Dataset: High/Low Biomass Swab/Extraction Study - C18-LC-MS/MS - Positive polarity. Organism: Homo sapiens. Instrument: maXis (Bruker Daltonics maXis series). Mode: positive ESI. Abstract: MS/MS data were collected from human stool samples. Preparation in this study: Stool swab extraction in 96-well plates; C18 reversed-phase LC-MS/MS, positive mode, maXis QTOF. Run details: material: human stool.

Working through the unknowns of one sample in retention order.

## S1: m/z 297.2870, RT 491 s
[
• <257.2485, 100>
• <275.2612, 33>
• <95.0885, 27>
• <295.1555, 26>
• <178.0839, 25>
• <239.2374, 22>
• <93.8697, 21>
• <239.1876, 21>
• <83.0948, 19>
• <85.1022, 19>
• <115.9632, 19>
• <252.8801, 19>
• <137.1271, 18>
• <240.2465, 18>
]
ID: Fragments with one fitting formula: 85.1022 C6H13+. No confident formula. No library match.

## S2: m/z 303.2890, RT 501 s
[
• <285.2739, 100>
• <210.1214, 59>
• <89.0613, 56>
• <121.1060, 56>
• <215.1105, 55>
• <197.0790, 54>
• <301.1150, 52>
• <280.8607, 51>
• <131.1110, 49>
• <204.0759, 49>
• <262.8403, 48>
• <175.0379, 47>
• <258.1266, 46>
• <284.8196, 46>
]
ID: Fragments with one fitting formula: 89.0613 C4H9O2+. Commonly read as 89.0613 (polyethylene glycol unit), though other structures fit. No confident formula. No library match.

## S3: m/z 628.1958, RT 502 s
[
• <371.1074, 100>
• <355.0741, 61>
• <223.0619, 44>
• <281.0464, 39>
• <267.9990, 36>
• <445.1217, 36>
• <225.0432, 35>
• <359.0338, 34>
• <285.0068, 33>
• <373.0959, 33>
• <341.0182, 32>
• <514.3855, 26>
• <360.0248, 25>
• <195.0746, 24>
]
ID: Reads as siloxane background ion. This scan alone may not settle the call. (p = 0.93)

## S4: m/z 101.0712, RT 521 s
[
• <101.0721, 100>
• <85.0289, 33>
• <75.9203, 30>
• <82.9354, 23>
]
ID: Tentative composition C4H9N2O+.

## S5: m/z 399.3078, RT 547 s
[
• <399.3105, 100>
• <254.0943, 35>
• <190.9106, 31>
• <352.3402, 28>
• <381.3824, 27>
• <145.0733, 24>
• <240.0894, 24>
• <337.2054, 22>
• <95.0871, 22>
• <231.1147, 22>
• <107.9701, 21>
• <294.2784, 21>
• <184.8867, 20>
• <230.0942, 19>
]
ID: Fragments with one fitting formula: 95.0871 C7H11+. No confident formula. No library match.

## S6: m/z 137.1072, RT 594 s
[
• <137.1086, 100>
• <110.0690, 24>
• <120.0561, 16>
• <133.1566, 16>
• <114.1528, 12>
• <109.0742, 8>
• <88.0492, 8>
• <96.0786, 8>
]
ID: Tentative composition C8H13N2+.
